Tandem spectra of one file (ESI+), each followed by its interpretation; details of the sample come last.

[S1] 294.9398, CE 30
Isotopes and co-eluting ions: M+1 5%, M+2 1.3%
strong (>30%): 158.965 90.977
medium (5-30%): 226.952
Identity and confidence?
Likely inorganic or metal-containing ion. RT = 472 s

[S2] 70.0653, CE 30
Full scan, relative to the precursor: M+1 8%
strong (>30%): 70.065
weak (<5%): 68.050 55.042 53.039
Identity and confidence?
Composition C4H8N+; not identified further. RT = 472 s

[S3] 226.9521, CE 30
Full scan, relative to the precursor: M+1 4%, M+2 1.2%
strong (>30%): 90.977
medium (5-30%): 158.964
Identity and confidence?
Likely salt cluster ion: C3H3O6Na4+. RT = 471 s

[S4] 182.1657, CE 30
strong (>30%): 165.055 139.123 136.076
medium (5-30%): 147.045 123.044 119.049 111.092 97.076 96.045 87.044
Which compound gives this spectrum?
Composition C10H20N3+; not identified further. This scan alone may not settle the call. The spectrum may be mixed. RT = 470 s

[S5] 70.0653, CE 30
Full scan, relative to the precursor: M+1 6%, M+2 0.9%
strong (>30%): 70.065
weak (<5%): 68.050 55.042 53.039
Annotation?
Composition C4H8N+; not identified further. Possibly formed in the source. RT = 469 s

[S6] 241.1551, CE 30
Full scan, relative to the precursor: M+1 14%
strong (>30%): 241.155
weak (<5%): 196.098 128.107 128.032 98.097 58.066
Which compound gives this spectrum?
Composition C12H21N2O3+; not identified further. This scan alone may not settle the call. RT = 469 s.
Peak formulas, by exact mass: 241.155 C12H21N2O3+ (precursor); 196.098 C10H14NO3+ (loss of C2H7N); 128.107 C7H14NO+; 98.097 C6H12N+; 58.066 C3H8N+

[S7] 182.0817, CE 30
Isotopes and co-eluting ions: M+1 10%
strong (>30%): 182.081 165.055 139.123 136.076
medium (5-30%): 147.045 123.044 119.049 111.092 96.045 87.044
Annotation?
Neutral losses: NH3 to 165.055, H2O + NH3 to 147.045, CH2O2 to 136.076. Low-mass fragments fit 136.076 C8H10NO+, 123.044 C7H7O2+, 96.045 C5H6NO+, 87.044 C4H7O2+. RT = 470 s

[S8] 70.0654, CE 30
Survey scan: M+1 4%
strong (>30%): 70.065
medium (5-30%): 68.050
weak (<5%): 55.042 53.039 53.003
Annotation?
Composition C4H8N+; not identified further. RT = 480 s

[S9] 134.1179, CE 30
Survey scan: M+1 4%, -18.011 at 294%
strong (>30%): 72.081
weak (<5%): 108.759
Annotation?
Composition C6H16NO2+; not identified further. This scan alone may not settle the call. RT = 480 s.
Peak formulas, by exact mass: 72.081 C4H10N+ (loss of C2H6O2)

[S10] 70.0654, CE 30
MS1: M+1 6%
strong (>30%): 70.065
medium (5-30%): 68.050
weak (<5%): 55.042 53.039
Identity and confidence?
Composition C4H8N+; not identified further. RT = 476 s

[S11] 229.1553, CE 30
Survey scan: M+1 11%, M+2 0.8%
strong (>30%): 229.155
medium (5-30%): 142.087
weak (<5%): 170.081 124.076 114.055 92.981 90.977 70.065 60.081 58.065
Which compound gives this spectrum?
Tentatively Tmap, CC(C(=O)N1CCCC1C(=O)[O-])[N+](C)(C)C (C11H21N2O3, [M]+). Class: Carboxylic acids and derivatives. RT = 471 s.
Peak formulas, by exact mass: 229.155 C11H21N2O3+ (precursor); 170.081 C8H12NO3+ (loss of C3H9N); 142.087 C7H12NO2+ (loss of C4H9NO); 124.076 C7H10NO+; 114.055 C5H8NO2+; 70.065 C4H8N+; 60.081 C3H10N+; 58.065 C3H8N+
Structure candidates for C11H20N2O3 [M]+, most likely first: Tmap, CC(C(=O)N1CCCC1C(=O)[O-])[N+](C)(C)C, p=0.69; something else, p=0.31

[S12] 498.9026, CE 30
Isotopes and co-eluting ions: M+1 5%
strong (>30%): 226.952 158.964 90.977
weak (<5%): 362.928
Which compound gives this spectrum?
Likely salt cluster ion: C7H3O10F6Na6+. RT = 470 s

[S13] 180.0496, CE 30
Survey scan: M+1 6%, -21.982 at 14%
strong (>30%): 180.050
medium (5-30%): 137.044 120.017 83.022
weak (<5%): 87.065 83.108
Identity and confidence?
Likely formula C4H7N5O2 ([M+Na]+, ion C4H7N5NaO2+). RT = 467 s.
Peak formulas, by exact mass: 180.050 C4H7N5NaO2+ (precursor); 120.017 C3H3N3NaO+ (loss of CH4N2O)

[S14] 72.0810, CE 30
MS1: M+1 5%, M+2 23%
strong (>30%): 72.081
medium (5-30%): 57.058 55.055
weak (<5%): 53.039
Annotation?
Composition C4H10N+; not identified further. RT = 480 s.
Peak formulas, by exact mass: 72.081 C4H10N+ (precursor); 55.055 C4H7+ (loss of NH3)

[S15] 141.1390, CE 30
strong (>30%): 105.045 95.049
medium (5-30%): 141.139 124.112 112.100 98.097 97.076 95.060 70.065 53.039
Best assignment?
Likely formula C8H16N2 ([M+H]+, ion C8H17N2+). The spectrum may be mixed. RT = 477 s

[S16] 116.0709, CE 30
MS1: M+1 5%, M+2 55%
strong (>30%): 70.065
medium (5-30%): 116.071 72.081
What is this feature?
[M+H]+ of C5H9NO2, probably Proline, O=C(O)C1CCCN1. Class: Carboxylic acids and derivatives. RT = 471 s.
Peak formulas, by exact mass: 116.071 C5H10NO2+ (precursor); 72.081 C4H10N+ (loss of CO2); 70.065 C4H8N+ pyrrolinium (proline/pyrrolidine immonium)
Structure candidates for C5H9NO2 [M+H]+, most likely first: Proline, O=C(O)C1CCCN1, p=0.86; something else, p=0.14

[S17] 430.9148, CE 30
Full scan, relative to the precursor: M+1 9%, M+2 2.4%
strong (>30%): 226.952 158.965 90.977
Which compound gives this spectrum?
Likely salt cluster ion: C6H6O12Na7+. RT = 472 s

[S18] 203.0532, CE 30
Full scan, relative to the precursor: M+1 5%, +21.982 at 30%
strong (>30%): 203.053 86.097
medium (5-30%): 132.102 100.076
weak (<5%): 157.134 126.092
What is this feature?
No confident match or formula. RT = 473 s

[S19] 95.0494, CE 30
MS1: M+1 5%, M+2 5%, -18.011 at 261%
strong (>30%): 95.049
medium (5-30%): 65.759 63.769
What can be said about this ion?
Composition C6H7O+; not identified further. This scan alone may not settle the call. RT = 465 s

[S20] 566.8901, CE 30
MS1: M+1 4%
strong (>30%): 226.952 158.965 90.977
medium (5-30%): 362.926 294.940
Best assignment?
Likely inorganic or metal-containing ion. RT = 471 s

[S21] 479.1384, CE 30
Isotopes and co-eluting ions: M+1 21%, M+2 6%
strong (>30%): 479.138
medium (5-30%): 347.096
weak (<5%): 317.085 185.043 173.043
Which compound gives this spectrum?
Likely formula C17H28O14 ([M+Na]+, ion C17H28NaO14+). RT = 479 s.
Peak formulas, by exact mass: 479.138 C17H28NaO14+ (precursor); 347.096 C12H20NaO10+; 317.085 C11H18NaO9+; 185.043 C6H10NaO5+; 173.043 C5H10NaO5+

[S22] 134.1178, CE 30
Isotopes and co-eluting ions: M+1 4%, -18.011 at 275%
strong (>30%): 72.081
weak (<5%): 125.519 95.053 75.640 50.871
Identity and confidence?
Likely formula C6H15NO2 ([M+H]+, ion C6H16NO2+). This scan alone may not settle the call. RT = 466 s.
Peak formulas, by exact mass: 72.081 C4H10N+ (loss of C2H6O2)

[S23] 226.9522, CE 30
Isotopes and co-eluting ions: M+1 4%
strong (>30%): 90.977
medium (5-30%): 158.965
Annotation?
Likely salt cluster ion: C3H3O6Na4+. RT = 475 s

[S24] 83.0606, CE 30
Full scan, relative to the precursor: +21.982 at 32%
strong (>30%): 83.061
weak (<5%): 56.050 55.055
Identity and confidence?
Likely formula C4H6N2 ([M+H]+, ion C4H7N2+). This scan alone may not settle the call. RT = 481 s.
Peak formulas, by exact mass: 83.061 C4H7N2+ (precursor); 56.050 C3H6N+ (loss of HCN)
Structure candidates for C4H6N2 [M+H]+, most likely first: Fomepizole, Cc1cn[nH]c1, p=0.31; 4-methylimidazole, Cc1cnc[nH]1, p=0.05; N-methylpyrazole, Cn1cccn1, p=0.03; 5-methyl-1H-pyrazole, Cc1ccn[nH]1, p=0.03; 1-Methylimidazole, Cn1ccnc1, p=0.03; something else, p=0.55

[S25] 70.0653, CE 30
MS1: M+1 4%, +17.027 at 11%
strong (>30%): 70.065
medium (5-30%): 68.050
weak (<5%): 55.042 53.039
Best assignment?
Composition C4H8N+; not identified further. RT = 465 s

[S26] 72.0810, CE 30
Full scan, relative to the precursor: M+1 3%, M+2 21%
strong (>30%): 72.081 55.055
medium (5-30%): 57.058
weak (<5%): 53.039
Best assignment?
Composition C4H10N+; not identified further. RT = 473 s.
Peak formulas, by exact mass: 72.081 C4H10N+ (precursor); 55.055 C4H7+ (loss of NH3)

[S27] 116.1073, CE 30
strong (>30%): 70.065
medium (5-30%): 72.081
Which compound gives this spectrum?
Composition C6H14NO+; not identified further. This scan alone may not settle the call. The spectrum may be mixed. RT = 472 s.
Peak formulas, by exact mass: 72.081 C4H10N+ (loss of C2H4O); 70.065 C4H8N+ (loss of C2H6O)

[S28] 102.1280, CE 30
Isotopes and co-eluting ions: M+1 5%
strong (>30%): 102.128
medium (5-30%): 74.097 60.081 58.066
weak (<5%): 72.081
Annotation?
Tentatively Triethylamine, CCN(CC)CC (C6H15N, [M+H]+). Class: Organonitrogen compounds. RT = 480 s.
Peak formulas, by exact mass: 102.128 C6H16N+ (precursor); 74.097 C4H12N+ (loss of C2H4); 72.081 C4H10N+ (loss of C2H6); 60.081 C3H10N+ (loss of C3H6); 58.066 C3H8N+ (loss of C3H8)
Structure candidates for C6H15N [M+H]+, most likely first: Triethylamine, CCN(CC)CC, p=0.59; something else, p=0.41

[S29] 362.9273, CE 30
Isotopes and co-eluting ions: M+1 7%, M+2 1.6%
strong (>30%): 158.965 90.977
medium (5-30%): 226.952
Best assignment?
Likely inorganic or metal-containing ion. RT = 472 s

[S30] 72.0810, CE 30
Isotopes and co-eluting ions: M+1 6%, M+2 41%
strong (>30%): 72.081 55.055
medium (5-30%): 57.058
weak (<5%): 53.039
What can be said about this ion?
Composition C4H10N+; not identified further. RT = 466 s.
Peak formulas, by exact mass: 72.081 C4H10N+ (precursor); 55.055 C4H7+ (loss of NH3)

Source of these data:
Organism: Homo sapiens
MS platform: Thermo Q Exactive Plus Orbitrap
This injection: method: HILIC, positive mode; material: jejunum lumen supernatant; time: time point 15; factor: Time point 15
Study: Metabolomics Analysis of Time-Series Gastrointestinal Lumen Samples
